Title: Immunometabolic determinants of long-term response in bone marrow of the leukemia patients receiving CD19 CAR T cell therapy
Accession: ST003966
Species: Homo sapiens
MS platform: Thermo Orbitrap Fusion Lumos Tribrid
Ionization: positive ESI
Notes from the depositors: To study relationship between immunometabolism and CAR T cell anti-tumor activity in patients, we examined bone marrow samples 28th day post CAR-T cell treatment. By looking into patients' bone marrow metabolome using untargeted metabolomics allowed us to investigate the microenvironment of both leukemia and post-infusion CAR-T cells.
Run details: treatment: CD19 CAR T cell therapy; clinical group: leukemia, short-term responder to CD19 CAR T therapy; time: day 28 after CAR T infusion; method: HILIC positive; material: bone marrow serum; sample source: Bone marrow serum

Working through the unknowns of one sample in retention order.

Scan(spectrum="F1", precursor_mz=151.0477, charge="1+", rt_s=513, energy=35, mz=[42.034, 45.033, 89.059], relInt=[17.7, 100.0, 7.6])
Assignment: Best ion formula, uncertain: C5H8N2NaO2+. Another ion of the same compound would help confirm this.
Annotated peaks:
- m/z 42.034 C2H4N+ (loss of C3H4NNaO2)
- m/z 45.033 C2H5O+ (loss of C3H3N2NaO)

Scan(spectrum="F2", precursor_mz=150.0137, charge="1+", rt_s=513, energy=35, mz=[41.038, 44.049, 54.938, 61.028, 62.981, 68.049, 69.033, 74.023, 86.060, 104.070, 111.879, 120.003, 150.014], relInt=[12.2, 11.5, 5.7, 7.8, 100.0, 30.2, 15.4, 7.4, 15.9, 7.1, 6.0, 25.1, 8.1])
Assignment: Precursor loses CH2O to 120.003. No formula scored well. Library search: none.

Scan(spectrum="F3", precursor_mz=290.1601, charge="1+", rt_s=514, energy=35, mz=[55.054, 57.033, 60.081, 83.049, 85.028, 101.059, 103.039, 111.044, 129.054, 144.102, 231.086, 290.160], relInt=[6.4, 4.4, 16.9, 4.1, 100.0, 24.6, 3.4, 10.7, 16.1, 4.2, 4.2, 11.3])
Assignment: Tentatively the lipid CAR 6:1;O2 (C13H23NO6, [M+H]+).
Annotated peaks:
- m/z 55.054 C4H7+
- m/z 57.033 C3H5O+
- m/z 60.081 C3H10N+
- m/z 83.049 C5H7O+
- m/z 85.028 C4H5O2+
- m/z 101.059 C5H9O2+ (loss of C8H15NO4)
- m/z 111.044 C6H7O2+ (loss of C7H17NO4)
- m/z 129.054 C6H9O3+ (loss of C7H15NO3)
- m/z 144.102 C7H14NO2+ (loss of C6H10O4)
- m/z 231.086 C10H15O6+ (loss of C3H9N)
- m/z 290.160 precursor

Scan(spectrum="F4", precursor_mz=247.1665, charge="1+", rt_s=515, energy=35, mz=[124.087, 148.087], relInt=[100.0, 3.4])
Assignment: Best ion formula, uncertain: C12H19N6+.
Annotated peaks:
- m/z 124.087 C6H10N3+ (loss of C6H9N3)

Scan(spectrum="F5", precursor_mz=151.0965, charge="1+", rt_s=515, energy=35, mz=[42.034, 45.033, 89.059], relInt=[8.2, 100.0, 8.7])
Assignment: Likely Triethylene glycol, OCCOCCOCCO (C6H14O4, [M+H]+). Class: Organooxygen compounds.
Chance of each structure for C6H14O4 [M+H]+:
- Triethylene glycol, OCCOCCOCCO: 0.77
- other: 0.23
Annotated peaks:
- m/z 45.033 C2H5O+ (loss of C4H10O3)
- m/z 89.059 C4H9O2+ (piece *CCOCCO)

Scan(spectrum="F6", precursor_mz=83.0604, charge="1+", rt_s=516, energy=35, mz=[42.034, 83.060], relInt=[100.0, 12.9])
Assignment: Ion formula C4H7N2+; adduct and structure open.
Annotated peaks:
- m/z 42.034 C2H4N+ (loss of C2H3N)
- m/z 83.060 precursor

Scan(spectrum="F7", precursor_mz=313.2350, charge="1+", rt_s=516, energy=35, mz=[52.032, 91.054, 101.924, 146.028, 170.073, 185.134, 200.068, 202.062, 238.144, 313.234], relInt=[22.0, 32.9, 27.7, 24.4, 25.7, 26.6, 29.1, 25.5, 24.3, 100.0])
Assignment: Ion formula C16H34NaO4+; adduct and structure open. Another ion of the same compound would help confirm this.

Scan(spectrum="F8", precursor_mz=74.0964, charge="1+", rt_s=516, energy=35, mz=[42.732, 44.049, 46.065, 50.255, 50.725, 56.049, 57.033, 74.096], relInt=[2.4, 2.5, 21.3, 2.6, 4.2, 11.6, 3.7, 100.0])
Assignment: Ion formula C4H12N+; adduct and structure open.

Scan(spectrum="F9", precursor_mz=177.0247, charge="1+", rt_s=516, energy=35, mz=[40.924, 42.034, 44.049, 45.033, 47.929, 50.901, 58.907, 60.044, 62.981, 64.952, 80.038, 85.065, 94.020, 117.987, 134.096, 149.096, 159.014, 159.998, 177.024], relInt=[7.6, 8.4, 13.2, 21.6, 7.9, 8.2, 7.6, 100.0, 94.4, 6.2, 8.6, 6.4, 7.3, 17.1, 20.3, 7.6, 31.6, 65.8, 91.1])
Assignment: Precursor loses NH3 to 159.998, H2O to 159.014. No formula scored well. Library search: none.

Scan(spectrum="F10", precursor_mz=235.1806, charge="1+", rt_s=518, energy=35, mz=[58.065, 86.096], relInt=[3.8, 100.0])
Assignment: C14H23N2O+; most likely C14H22N2O as [M+H]+. No structure assigned.
Annotated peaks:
- m/z 86.096 C5H12N+ (loss of C9H11NO)

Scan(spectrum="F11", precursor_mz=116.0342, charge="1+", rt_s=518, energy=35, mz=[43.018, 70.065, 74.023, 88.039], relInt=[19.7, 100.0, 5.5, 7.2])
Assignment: Ion formula C4H6NO3+; adduct and structure open. Some main peaks are unassigned, so the spectrum may be mixed.

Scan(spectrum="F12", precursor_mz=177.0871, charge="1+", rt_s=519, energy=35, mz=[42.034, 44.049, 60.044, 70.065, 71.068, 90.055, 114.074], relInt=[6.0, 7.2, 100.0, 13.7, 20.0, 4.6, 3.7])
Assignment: Tentatively H-ser-ala-oh, CC(NC(=O)C(N)CO)C(=O)O or a related isomer (C6H12N2O4, [M+H]+). Class: Carboxylic acids and derivatives. The spectrum may be mixed.
Chance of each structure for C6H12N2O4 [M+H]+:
- H-ser-ala-oh, CC(NC(=O)C(N)CO)C(=O)O: 0.54
- other: 0.46
Annotated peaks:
- m/z 42.034 C2H4N+ (loss of C4H9NO4)
- m/z 44.049 C2H6N+ (loss of C4H7NO4)
- m/z 60.044 C2H6NO+ (loss of C4H7NO3)
- m/z 70.065 C4H8N+ (loss of C2H5NO4)
- m/z 90.055 C3H8NO2+ (loss of C3H5NO2)

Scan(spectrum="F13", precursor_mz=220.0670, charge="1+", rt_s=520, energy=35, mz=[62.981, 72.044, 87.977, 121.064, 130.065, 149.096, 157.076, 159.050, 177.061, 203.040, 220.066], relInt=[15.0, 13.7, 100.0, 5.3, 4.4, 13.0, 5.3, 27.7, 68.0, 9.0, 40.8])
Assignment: Precursor loses HNCO to 177.061. By mass alone: 157.076 C10H9N2+. No formula scored well. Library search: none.

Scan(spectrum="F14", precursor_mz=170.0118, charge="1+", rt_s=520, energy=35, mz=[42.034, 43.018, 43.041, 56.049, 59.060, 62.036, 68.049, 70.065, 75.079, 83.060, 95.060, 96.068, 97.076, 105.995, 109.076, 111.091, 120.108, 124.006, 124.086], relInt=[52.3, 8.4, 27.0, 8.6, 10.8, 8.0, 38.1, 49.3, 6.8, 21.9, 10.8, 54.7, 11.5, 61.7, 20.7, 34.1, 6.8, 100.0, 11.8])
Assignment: Likely cysteic acid, NC(CS(=O)(=O)O)C(=O)O (C3H7NO5S, [M+H]+). Some main peaks are unassigned, so the spectrum may be mixed.

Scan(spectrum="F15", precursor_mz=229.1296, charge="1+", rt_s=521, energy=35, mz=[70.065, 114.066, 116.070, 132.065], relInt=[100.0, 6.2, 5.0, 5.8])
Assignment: Likely CC1NC(=NCCCC(N)C(=O)O)N=C1O (C9H16N4O3, [M+H]+). Class: Carboxylic acids and derivatives. The spectrum may be mixed.
Chance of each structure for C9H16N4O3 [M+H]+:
- CC1NC(=NCCCC(N)C(=O)O)N=C1O: 0.86
- other: 0.14
Annotated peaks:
- m/z 70.065 C4H8N+ (loss of C5H9N3O3)
- m/z 114.066 C4H8N3O+ (piece *N=C1N=C(O)C(C)N1)
- m/z 116.070 C5H10NO2+ (piece *CCCC(N)C(=O)O)
- m/z 132.065 C5H10NO3+ (loss of C4H7N3)
